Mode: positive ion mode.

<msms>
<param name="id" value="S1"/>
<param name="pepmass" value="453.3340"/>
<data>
<pt mz="123.0424" intensity="112"/>
<pt mz="137.0575" intensity="64"/>
<pt mz="177.0892" intensity="84"/>
<pt mz="181.0822" intensity="83"/>
<pt mz="187.0370" intensity="1000" ann="C9H8NaO3+"/>
<pt mz="188.0394" intensity="130"/>
<pt mz="193.0816" intensity="71"/>
<pt mz="207.0980" intensity="65" ann="C10H16NaO3+"/>
<pt mz="209.0779" intensity="179"/>
<pt mz="223.0965" intensity="96"/>
<pt mz="237.1090" intensity="100"/>
<pt mz="451.2281" intensity="81"/>
<pt mz="451.2648" intensity="95"/>
<pt mz="453.3374" intensity="128" ann="C28H46NaO3+ (precursor)"/>
</data>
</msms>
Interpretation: Best ion formula, uncertain: C28H46NaO3+. (p = 0.59). Retention 10.0 min.
Chance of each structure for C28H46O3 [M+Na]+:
Cc1cc(O)c(C=O)c2c1OC(C)(CCCC(C)CCCC(C)CCCC(C)C)CC2, p=0.11
CC(=CCC1=C(O)C(C)=C(C)C(=O)C1=O)CCCC(C)CCCC(C)CCCC(C)C, p=0.06
Cc1c(O)cc2c(c1C)OC(C)(CCCC(C)CCCC(C)CCCC(C)C)CC2=O, p=0.05
CC(=O)c1c(O)ccc2c1OC(C)(CCCC(C)CCCC(C)CCCC(C)C)CC2, p=0.05
Cc1c(O)cc2c(c1C=O)OC(C)(CCCC(C)CCCC(C)CCCC(C)C)CC2, p=0.05
none of these, p=0.68

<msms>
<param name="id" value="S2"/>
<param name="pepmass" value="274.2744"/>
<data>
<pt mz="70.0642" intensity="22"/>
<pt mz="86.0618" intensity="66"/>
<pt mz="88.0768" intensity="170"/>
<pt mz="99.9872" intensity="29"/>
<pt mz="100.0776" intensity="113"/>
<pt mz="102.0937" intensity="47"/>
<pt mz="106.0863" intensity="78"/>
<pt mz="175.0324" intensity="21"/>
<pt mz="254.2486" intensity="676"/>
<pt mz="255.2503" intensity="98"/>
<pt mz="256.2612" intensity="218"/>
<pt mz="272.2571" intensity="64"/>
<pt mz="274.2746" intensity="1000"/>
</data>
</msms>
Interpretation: Ion formula C16H36NO2+; adduct and structure open. Retention 5.4 min.

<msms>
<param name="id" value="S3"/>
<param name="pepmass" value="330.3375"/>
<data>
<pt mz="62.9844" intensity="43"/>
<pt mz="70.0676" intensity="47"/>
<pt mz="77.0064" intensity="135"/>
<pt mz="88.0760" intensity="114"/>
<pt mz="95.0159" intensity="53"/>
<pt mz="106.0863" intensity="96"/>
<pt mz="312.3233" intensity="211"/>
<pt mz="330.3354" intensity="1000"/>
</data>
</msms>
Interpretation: Ion formula C20H44NO2+; adduct and structure open. A better scan would help confirm this. Retention 6.6 min.

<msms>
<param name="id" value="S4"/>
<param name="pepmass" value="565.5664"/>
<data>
<pt mz="209.0805" intensity="54"/>
<pt mz="235.1286" intensity="54"/>
<pt mz="237.1059" intensity="85"/>
<pt mz="281.2935" intensity="141" ann="C18H37N2+"/>
<pt mz="282.2797" intensity="805" ann="C18H36NO+"/>
<pt mz="283.2845" intensity="179"/>
<pt mz="299.3058" intensity="298" ann="C18H39N2O+"/>
<pt mz="300.3098" intensity="54"/>
<pt mz="309.3261" intensity="159" ann="C20H41N2+"/>
<pt mz="310.3100" intensity="1000" ann="C20H40NO+"/>
<pt mz="311.3150" intensity="215"/>
<pt mz="327.3347" intensity="182" ann="C20H43N2O+"/>
<pt mz="328.3424" intensity="56"/>
<pt mz="563.3702" intensity="108"/>
</data>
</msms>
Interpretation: Likely N-[2-(hexadecanoylamino)ethyl]octadecanamide, CCCCCCCCCCCCCCCCCC(=O)NCCNC(=O)CCCCCCCCCCCCCCC or a close isomer (C36H72N2O2, [M+H]+). (p = 0.71). Retention 9.2 min.
Chance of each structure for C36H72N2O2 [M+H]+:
N-[2-(hexadecanoylamino)ethyl]octadecanamide, CCCCCCCCCCCCCCCCCC(=O)NCCNC(=O)CCCCCCCCCCCCCCC, p=0.71
none of these, p=0.29

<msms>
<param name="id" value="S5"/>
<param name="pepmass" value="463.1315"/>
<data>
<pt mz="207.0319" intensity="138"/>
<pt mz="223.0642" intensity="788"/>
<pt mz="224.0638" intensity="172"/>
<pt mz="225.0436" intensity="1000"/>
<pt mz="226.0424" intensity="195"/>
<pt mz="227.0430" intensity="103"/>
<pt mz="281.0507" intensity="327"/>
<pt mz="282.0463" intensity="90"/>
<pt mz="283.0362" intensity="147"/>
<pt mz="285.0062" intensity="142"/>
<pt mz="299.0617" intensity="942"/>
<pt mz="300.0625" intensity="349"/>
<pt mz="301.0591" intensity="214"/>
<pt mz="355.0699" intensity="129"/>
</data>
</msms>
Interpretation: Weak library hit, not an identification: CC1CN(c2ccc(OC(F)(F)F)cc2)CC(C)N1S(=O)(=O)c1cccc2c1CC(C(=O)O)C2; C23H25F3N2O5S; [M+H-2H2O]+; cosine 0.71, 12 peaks. Retention 7.7 min.

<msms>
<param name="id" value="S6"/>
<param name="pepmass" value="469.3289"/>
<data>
<pt mz="80.9488" intensity="48"/>
<pt mz="189.0161" intensity="59" ann="C8H6NaO4+"/>
<pt mz="329.1747" intensity="140" ann="C18H26NaO4+"/>
<pt mz="469.3281" intensity="1000" ann="C28H46NaO4+ (precursor)"/>
</data>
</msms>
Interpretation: [M+Na]+ of C28H46O4; a weak lead is Didecyl phthalate, CCCCCCCCCCOC(=O)c1ccccc1C(=O)OCCCCCCCCCC or something close to it. Likely class: Benzene and substituted derivatives. (p = 0.52). Retention 3.6 min.
Chance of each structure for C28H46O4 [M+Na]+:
Didecyl phthalate, CCCCCCCCCCOC(=O)c1ccccc1C(=O)OCCCCCCCCCC, p=0.36
bis(3-ethyl-2-methylheptan-2-yl) benzene-1,2-dicarboxylate, CCCCC(CC)C(C)(C)OC(=O)c1ccccc1C(=O)OC(C)(C)C(CC)CCCC, p=0.09
bis(2-ethyloctyl) benzene-1,2-dicarboxylate, CCCCCCC(CC)COC(=O)c1ccccc1C(=O)OCC(CC)CCCCCC, p=0.05
bis(2-propylheptyl) benzene-1,2-dicarboxylate, CCCCCC(CCC)COC(=O)c1ccccc1C(=O)OCC(CCC)CCCCC, p=0.05
none of these, p=0.45

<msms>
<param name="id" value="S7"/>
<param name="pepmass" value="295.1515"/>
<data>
<pt mz="123.0411" intensity="252"/>
<pt mz="137.0558" intensity="88"/>
<pt mz="179.0679" intensity="1000"/>
<pt mz="180.0729" intensity="69"/>
<pt mz="181.0819" intensity="80"/>
<pt mz="195.0991" intensity="218"/>
<pt mz="207.0968" intensity="106"/>
<pt mz="235.0925" intensity="200" ann="C11H16NaO4+ loss of C3H8O"/>
<pt mz="235.1249" intensity="96"/>
<pt mz="237.1094" intensity="909"/>
<pt mz="238.1118" intensity="124"/>
<pt mz="293.1383" intensity="92"/>
<pt mz="293.1709" intensity="126"/>
<pt mz="295.1516" intensity="251"/>
</data>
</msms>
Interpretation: Best ion formula, uncertain: C14H24NaO5+. (p = 0.80). Retention 10.2 min.
Chance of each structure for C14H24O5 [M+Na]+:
1,2-bis[(4S)-2,2-dimethyl-1,3-dioxolan-4-yl]but-3-en-2-ol, C=CC(O)(CC1COC(C)(C)O1)C1COC(C)(C)O1, p=0.16
none of these, p=0.84

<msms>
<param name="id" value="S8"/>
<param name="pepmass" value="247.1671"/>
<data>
<pt mz="107.0622" intensity="97"/>
<pt mz="124.0873" intensity="1000" ann="C6H10N3+"/>
<pt mz="148.0872" intensity="269" ann="C8H10N3+ loss of C4H9N3"/>
<pt mz="165.1153" intensity="169"/>
<pt mz="189.1146" intensity="39"/>
</data>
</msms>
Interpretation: Best ion formula, uncertain: C12H19N6+. (p = 0.74). Retention 9.4 min.

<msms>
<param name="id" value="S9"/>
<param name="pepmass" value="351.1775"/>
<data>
<pt mz="123.0422" intensity="258"/>
<pt mz="193.0865" intensity="140"/>
<pt mz="223.0935" intensity="219"/>
<pt mz="233.1171" intensity="129" ann="C14H17O3+"/>
<pt mz="235.0944" intensity="827" ann="C11H16NaO4+"/>
<pt mz="235.1298" intensity="238"/>
<pt mz="237.1100" intensity="360"/>
<pt mz="291.1201" intensity="224" ann="C14H20NaO5+ loss of C3H8O"/>
<pt mz="291.1599" intensity="174" ann="C17H23O4+ loss of H5NaO2"/>
<pt mz="293.1359" intensity="1000" ann="C14H22NaO5+ loss of C3H6O"/>
<pt mz="293.1687" intensity="146"/>
<pt mz="294.1407" intensity="291"/>
<pt mz="349.1927" intensity="364"/>
<pt mz="351.1784" intensity="597" ann="C17H28NaO6+ (precursor)"/>
</data>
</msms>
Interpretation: Likely formula C17H28O6 ([M+Na]+, ion C17H28NaO6+). (p = 0.82). Retention 10.2 min.

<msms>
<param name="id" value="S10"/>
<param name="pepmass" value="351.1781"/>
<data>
<pt mz="123.0424" intensity="204"/>
<pt mz="179.0662" intensity="189"/>
<pt mz="181.0831" intensity="142"/>
<pt mz="193.0840" intensity="169"/>
<pt mz="235.0930" intensity="796" ann="C11H16NaO4+"/>
<pt mz="235.1290" intensity="148"/>
<pt mz="237.1084" intensity="184"/>
<pt mz="291.1182" intensity="150" ann="C14H20NaO5+ loss of C3H8O"/>
<pt mz="291.1584" intensity="300"/>
<pt mz="293.1367" intensity="1000"/>
<pt mz="295.1497" intensity="144"/>
<pt mz="349.1616" intensity="225"/>
<pt mz="349.1966" intensity="448"/>
<pt mz="351.1776" intensity="573" ann="C17H28NaO6+ (precursor)"/>
</data>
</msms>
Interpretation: Likely formula C17H28O6 ([M+Na]+, ion C17H28NaO6+). (p = 0.82). Retention 9.7 min.

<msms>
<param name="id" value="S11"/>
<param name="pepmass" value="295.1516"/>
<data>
<pt mz="123.0409" intensity="211"/>
<pt mz="137.0924" intensity="70"/>
<pt mz="163.0718" intensity="127"/>
<pt mz="179.0681" intensity="964"/>
<pt mz="180.0645" intensity="74"/>
<pt mz="181.0799" intensity="126"/>
<pt mz="195.1011" intensity="177"/>
<pt mz="207.0972" intensity="83"/>
<pt mz="235.0943" intensity="310" ann="C11H16NaO4+ loss of C3H8O"/>
<pt mz="235.1295" intensity="80"/>
<pt mz="237.1093" intensity="1000"/>
<pt mz="293.1323" intensity="168"/>
<pt mz="293.1752" intensity="187"/>
<pt mz="295.1535" intensity="318"/>
</data>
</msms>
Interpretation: Best ion formula, uncertain: C14H24NaO5+. (p = 0.80). Retention 9.7 min.
Chance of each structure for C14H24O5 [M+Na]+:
1,2-bis[(4S)-2,2-dimethyl-1,3-dioxolan-4-yl]but-3-en-2-ol, C=CC(O)(CC1COC(C)(C)O1)C1COC(C)(C)O1, p=0.16
none of these, p=0.84

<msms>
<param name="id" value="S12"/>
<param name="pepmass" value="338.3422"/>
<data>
<pt mz="83.0864" intensity="849" ann="C6H11+"/>
<pt mz="93.0707" intensity="503" ann="C7H9+"/>
<pt mz="95.0861" intensity="688" ann="C7H11+"/>
<pt mz="97.0657" intensity="569" ann="C6H9O+"/>
<pt mz="97.1020" intensity="1000" ann="C7H13+"/>
<pt mz="102.0911" intensity="547" ann="C5H12NO+"/>
<pt mz="107.0855" intensity="431" ann="C8H11+"/>
<pt mz="109.1017" intensity="626" ann="C8H13+"/>
<pt mz="111.1169" intensity="451" ann="C8H15+"/>
<pt mz="114.0917" intensity="528" ann="C6H12NO+"/>
<pt mz="121.1003" intensity="531" ann="C9H13+"/>
<pt mz="135.1172" intensity="711" ann="C10H15+"/>
<pt mz="149.1324" intensity="542" ann="C11H17+"/>
<pt mz="338.3434" intensity="636" ann="C22H44NO+ (precursor)"/>
</data>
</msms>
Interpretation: Likely formula C22H43NO ([M+H]+, ion C22H44NO+). (p = 0.95). Retention 9.7 min.

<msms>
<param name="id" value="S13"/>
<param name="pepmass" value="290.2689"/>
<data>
<pt mz="74.0604" intensity="37"/>
<pt mz="88.0772" intensity="223"/>
<pt mz="118.0878" intensity="72"/>
<pt mz="122.0825" intensity="57" ann="C4H12NO3+"/>
<pt mz="202.1080" intensity="43"/>
<pt mz="242.2480" intensity="1000" ann="C15H32NO+ loss of CH4O2"/>
<pt mz="243.2524" intensity="121"/>
<pt mz="272.2568" intensity="86" ann="C16H34NO2+ loss of H2O"/>
<pt mz="273.2628" intensity="39"/>
<pt mz="290.2688" intensity="352" ann="C16H36NO3+ (precursor)"/>
</data>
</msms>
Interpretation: Likely formula C16H35NO3 ([M+H]+, ion C16H36NO3+). Likely class: Organonitrogen compounds. (p = 0.81). Retention 5.3 min.
Chance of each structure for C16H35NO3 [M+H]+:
N,N-bis(2-hydroxyethyl)dodecan-1-amine oxide, CCCCCCCCCCCC[N+]([O-])(CCO)CCO, p=0.46
none of these, p=0.54

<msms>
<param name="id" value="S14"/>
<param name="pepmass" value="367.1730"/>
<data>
<pt mz="121.0630" intensity="302"/>
<pt mz="121.1034" intensity="199"/>
<pt mz="123.0416" intensity="400"/>
<pt mz="137.0569" intensity="213"/>
<pt mz="165.0512" intensity="223"/>
<pt mz="179.0662" intensity="671"/>
<pt mz="181.0837" intensity="212"/>
<pt mz="193.0824" intensity="264"/>
<pt mz="209.0766" intensity="284"/>
<pt mz="235.1317" intensity="222"/>
<pt mz="237.1086" intensity="1000"/>
<pt mz="309.1658" intensity="215" ann="C15H26NaO5+ loss of C2H2O2"/>
<pt mz="365.1572" intensity="195"/>
<pt mz="365.1946" intensity="216"/>
</data>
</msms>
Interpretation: Likely formula C17H28O7 ([M+Na]+, ion C17H28NaO7+). A better scan would help confirm this. (p = 0.78). Retention 9.8 min.

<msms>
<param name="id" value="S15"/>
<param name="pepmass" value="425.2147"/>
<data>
<pt mz="123.0424" intensity="516"/>
<pt mz="177.0897" intensity="211"/>
<pt mz="179.0677" intensity="472"/>
<pt mz="181.0844" intensity="325"/>
<pt mz="183.0627" intensity="219"/>
<pt mz="195.0987" intensity="263"/>
<pt mz="209.0787" intensity="207"/>
<pt mz="223.0953" intensity="224"/>
<pt mz="237.1095" intensity="1000"/>
<pt mz="255.1204" intensity="236"/>
<pt mz="293.1351" intensity="228" ann="C14H22NaO5+"/>
<pt mz="295.1518" intensity="382"/>
<pt mz="423.2352" intensity="216"/>
<pt mz="425.2159" intensity="227" ann="C20H34NaO8+ (precursor)"/>
</data>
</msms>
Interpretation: Likely formula C20H34O8 ([M+Na]+, ion C20H34NaO8+). (p = 0.89). Retention 10.3 min.

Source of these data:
Mass spectrometer: maXis
Study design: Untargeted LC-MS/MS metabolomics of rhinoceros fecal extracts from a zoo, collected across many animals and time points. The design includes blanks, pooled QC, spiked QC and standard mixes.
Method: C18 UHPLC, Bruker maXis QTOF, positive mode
Run type: blank
Title: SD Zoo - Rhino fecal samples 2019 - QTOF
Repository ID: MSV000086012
